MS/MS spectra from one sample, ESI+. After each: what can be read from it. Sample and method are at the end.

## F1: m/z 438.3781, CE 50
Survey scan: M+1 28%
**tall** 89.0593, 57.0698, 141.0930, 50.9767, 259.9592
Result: Best ion formula, uncertain: C23H52NO6+. A better scan would help confirm this. Confidence 0.70. Observed at 166 s.
Peak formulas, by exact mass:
57.0698 C4H9+
Candidates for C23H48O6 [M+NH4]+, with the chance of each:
2-[2-[2-[2-(2-tridecoxyethoxy)ethoxy]ethoxy]ethoxy]ethanol, CCCCCCCCCCCCCOCCOCCOCCOCCOCCO, p=0.17
other, p=0.83

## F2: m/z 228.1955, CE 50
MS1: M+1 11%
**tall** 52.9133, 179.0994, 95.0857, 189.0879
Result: Best ion formula, uncertain: C13H26NO2+. Observed at 162 s.

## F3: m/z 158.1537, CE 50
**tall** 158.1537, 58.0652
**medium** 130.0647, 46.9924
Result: Ion C9H20NO+, likely [M+H]+ of C9H19NO; structure open. Confidence 0.72. Observed at 159 s.
Peak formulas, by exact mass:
58.0652 C3H8N+
158.1537 C9H20NO+ (precursor)
Candidates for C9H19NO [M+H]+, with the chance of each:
2,2,6,6-Tetramethyl-4-piperidinol, CC1(C)CC(O)CC(C)(C)N1, p=0.28
other, p=0.72

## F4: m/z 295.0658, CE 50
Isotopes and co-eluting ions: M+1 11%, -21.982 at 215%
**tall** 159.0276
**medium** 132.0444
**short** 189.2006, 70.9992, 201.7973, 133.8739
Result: Best ion formula, uncertain: C10H8N8NaO2+. A better scan would help confirm this. Confidence 0.81. Observed at 162 s.
Peak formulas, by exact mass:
159.0276 C5H4N4NaO+

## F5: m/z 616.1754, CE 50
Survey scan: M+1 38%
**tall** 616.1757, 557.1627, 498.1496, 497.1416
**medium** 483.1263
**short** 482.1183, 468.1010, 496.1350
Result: Ranked ion formulas (unconfirmed): C28H30N3O13+ (score 0.09, explains 98%). Observed at 163 s.

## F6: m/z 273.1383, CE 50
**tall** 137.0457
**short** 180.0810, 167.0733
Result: Best ion formula, uncertain: C19H17N2+. A better scan would help confirm this. Some main peaks are unassigned, so the spectrum may be mixed. The spectrum may be mixed. Observed at 163 s.

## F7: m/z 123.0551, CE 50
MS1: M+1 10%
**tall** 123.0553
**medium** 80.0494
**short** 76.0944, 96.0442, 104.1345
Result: [M+H]+ of C6H6N2O; a weak lead is Isonicotinamide, NC(=O)c1ccncc1 or something close to it. Confidence 0.53. Observed at 163 s.
Peak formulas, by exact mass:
80.0494 C5H6N+
96.0442 C5H6NO+
123.0553 C6H7N2O+ (precursor)
Candidates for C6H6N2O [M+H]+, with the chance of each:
Nicotinamide, NC(=O)c1cccnc1, p=0.30
Isonicotinamide, NC(=O)c1ccncc1, p=0.28
other, p=0.42

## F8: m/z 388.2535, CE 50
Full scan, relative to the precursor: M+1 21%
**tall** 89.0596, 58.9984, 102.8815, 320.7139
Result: [M+NH4]+ of C16H34O9, probably Octaethylene glycol, OCCOCCOCCOCCOCCOCCOCCOCCO. Some main peaks are unassigned, so the spectrum may be mixed. Observed at 161 s.

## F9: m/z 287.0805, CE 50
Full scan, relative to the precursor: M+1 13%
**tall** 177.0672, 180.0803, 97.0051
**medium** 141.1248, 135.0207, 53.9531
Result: Tentatively CCC1(COP(C)(=O)OC)COP(C)(=O)OC1 (C9H20O6P2, [M+H]+). A better scan would help confirm this. Confidence 0.66. Observed at 161 s.
Peak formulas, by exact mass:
97.0051 CH6O3P+
135.0207 C4H8O3P+
177.0672 C7H14O3P+
Candidates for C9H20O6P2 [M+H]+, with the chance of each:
CCC1(COP(C)(=O)OC)COP(C)(=O)OC1, p=0.66
other, p=0.34

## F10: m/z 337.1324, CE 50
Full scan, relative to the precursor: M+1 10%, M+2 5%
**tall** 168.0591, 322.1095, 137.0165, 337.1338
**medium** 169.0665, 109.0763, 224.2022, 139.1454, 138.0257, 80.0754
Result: Best ion formula, uncertain: C15H21N4O3S+. Confidence 0.69. Observed at 160 s.
Peak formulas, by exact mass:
109.0763 C6H9N2+
137.0165 C6H5N2S+
168.0591 C7H10N3S+
169.0665 C7H11N3S+•
322.1095 C14H18N4O3S+•
337.1338 C15H21N4O3S+ (precursor)

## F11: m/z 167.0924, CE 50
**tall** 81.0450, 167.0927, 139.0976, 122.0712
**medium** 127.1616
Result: Tentatively 4-amino-5-formamidomethyl-2-methylpyrimidine, Cc1ncc(CNC=O)c(N)n1 (C7H10N4O, [M+H]+). Class: Diazines. Confidence 0.64. Observed at 164 s.
Peak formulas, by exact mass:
81.0450 C4H5N2+
122.0712 C6H8N3+
139.0976 C6H11N4+
167.0927 C7H11N4O+ (precursor)
Candidates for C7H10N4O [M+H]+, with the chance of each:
4-amino-5-formamidomethyl-2-methylpyrimidine, Cc1ncc(CNC=O)c(N)n1, p=0.64
other, p=0.36

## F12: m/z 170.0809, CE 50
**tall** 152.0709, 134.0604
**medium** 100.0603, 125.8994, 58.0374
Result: Ion C8H12NO3+, likely [M+H]+ of C8H11NO3; structure open. Confidence 0.84. The spectrum may be mixed. Observed at 164 s.
Peak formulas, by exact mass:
134.0604 C8H8NO+
152.0709 C8H10NO2+
Candidates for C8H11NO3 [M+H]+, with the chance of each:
pyridoxine, Cc1ncc(CO)c(CO)c1O, p=0.49
2,5-bis(hydroxymethyl)-4-methylpyridin-3-ol, Cc1c(CO)cnc(CO)c1O, p=0.09
other, p=0.42

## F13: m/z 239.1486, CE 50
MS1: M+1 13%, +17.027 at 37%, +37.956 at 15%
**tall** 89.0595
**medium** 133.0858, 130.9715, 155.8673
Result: Tentatively pentaethylene glycol, OCCOCCOCCOCCOCCO (C10H22O6, [M+H]+). Confidence 0.59. Observed at 165 s.
Peak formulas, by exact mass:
89.0595 C4H9O2+
133.0858 C6H13O3+
Candidates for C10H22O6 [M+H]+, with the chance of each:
pentaethylene glycol, OCCOCCOCCOCCOCCO, p=0.59
other, p=0.41

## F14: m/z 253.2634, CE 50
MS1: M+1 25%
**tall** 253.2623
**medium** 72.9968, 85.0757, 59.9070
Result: Composition C16H33N2+; not identified further. A better scan would help confirm this. Observed at 165 s.

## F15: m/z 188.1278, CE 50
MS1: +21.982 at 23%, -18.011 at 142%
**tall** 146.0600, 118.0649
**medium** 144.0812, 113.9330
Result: Composition C9H18NO3+; not identified further. A better scan would help confirm this. Some main peaks are unassigned, so the spectrum may be mixed. Observed at 163 s.

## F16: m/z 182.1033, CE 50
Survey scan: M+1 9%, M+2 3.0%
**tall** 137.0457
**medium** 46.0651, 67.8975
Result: Ion C7H12N5O+, likely [M+H]+ of C7H11N5O; structure open. Confidence 0.73. Observed at 165 s.
Peak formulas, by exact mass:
46.0651 C2H8N+
137.0457 C5H5N4O+

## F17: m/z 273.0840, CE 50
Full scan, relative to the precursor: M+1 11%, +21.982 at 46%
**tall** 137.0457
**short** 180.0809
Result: Best ion formula, uncertain: C10H9N8O2+. Confidence 0.89. Observed at 162 s.
Peak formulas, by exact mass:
137.0457 C5H5N4O+

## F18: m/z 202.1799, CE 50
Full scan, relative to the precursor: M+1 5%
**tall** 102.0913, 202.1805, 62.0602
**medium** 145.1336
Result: Ion C11H24NO2+, likely [M+H]+ of C11H23NO2; structure open. Confidence 0.74. Observed at 161 s.
Peak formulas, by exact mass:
62.0602 C2H8NO+
102.0913 C5H12NO+
202.1805 C11H24NO2+ (precursor)
Candidates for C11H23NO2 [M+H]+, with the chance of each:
4-Hydroxy-1-(2-hydroxyethyl)-2,2,6,6-tetramethylpiperidine, CC1(C)CC(O)CC(C)(C)N1CCO, p=0.42
other, p=0.58

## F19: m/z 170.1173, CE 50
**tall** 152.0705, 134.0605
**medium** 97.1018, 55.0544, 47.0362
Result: Composition C9H16NO2+; not identified further. A better scan would help confirm this. Some main peaks are unassigned, so the spectrum may be mixed. The spectrum may be mixed. Observed at 162 s.

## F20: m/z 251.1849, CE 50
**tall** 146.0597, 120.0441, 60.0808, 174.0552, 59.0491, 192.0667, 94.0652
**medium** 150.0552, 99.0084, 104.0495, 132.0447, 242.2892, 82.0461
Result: Composition C12H27O5+; not identified further. A better scan would help confirm this. Some main peaks are unassigned, so the spectrum may be mixed. The spectrum may be mixed. Observed at 163 s.

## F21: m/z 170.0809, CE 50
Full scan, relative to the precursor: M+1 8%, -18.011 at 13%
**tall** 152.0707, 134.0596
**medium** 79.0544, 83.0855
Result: Ion C8H12NO3+, likely [M+H]+ of C8H11NO3; structure open. Confidence 0.83. Observed at 159 s.
Peak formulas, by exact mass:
79.0544 C6H7+
83.0855 C6H11+
134.0596 C8H8NO+
152.0707 C8H10NO2+
Candidates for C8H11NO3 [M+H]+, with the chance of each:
pyridoxine, Cc1ncc(CO)c(CO)c1O, p=0.48
other, p=0.52

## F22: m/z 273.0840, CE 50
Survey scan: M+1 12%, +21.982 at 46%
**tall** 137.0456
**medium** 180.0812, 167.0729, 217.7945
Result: Best ion formula, uncertain: C10H9N8O2+. Confidence 0.89. Observed at 167 s.
Peak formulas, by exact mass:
137.0456 C5H5N4O+

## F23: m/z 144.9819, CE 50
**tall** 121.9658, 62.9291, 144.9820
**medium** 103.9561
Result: Likely inorganic or metal-containing ion. A better scan would help confirm this. Confidence 0.78. Observed at 164 s.

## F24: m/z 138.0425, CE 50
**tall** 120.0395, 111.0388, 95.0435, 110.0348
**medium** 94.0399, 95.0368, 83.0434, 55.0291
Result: Small ions: 110.0348 C4H4N3O+, 94.0399 C4H4N3+, 55.0291 C2H3N2+. The spectrum may be mixed. Observed at 164 s.

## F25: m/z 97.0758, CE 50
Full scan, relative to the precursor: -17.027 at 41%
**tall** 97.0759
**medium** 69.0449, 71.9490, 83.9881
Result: Ion C5H9N2+, likely [M+H]+ of C5H8N2; structure open. Observed at 164 s.

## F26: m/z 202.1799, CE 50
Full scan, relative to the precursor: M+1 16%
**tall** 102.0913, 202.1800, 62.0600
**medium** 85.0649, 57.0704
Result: [M+H]+ of C11H23NO2, probably 4-Hydroxy-1-(2-hydroxyethyl)-2,2,6,6-tetramethylpiperidine, CC1(C)CC(O)CC(C)(C)N1CCO. Class: Piperidines. Confidence 0.78. Observed at 166 s.
Peak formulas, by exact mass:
57.0704 C4H9+
62.0600 C2H8NO+
85.0649 C5H9O+
102.0913 C5H12NO+
202.1800 C11H24NO2+ (precursor)
Candidates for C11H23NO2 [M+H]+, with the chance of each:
4-Hydroxy-1-(2-hydroxyethyl)-2,2,6,6-tetramethylpiperidine, CC1(C)CC(O)CC(C)(C)N1CCO, p=0.78
1-(2-hydroxyethyl)-2,2,5,6-tetramethylpiperidin-4-ol, CC1C(O)CC(C)(C)N(CCO)C1C, p=0.04
1-(2-hydroxyethyl)-2,2,5,5-tetramethylpiperidin-4-ol, CC1(C)CN(CCO)C(C)(C)CC1O, p=0.04
other, p=0.14

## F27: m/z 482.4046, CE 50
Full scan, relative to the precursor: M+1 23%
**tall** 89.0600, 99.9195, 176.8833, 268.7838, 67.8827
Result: Best ion formula, uncertain: C25H56NO7+. A better scan would help confirm this. Some main peaks are unassigned, so the spectrum may be mixed. Observed at 162 s.

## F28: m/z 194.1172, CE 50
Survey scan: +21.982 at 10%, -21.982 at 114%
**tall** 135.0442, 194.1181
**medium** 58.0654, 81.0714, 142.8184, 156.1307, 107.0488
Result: Mass differences fit C3H9N to 135.0442. Small ions: 107.0488 C7H7O+, 58.0654 C3H8N+. Observed at 159 s.

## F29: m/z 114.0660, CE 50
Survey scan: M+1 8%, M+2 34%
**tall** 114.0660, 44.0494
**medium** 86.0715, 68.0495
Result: [M+H]+ of C4H7N3O, probably Creatinine, CN1CC(=O)NC1=N. Class: Carboxylic acids and derivatives. Confidence 0.84. Observed at 162 s.
Peak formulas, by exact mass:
44.0494 C2H6N+
86.0715 C3H8N3+
114.0660 C4H8N3O+ (precursor)
Candidates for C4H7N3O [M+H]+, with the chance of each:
Creatinine, CN1CC(=O)NC1=N, p=0.84
other, p=0.16

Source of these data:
Organism or sample type: Homo sapiens (uninfected)
Instrument: Thermo Orbitrap Exploris 240
Health: uninfected
Treatment: vehicle (DMSO)
Material: red blood cells
Time: 12 h
This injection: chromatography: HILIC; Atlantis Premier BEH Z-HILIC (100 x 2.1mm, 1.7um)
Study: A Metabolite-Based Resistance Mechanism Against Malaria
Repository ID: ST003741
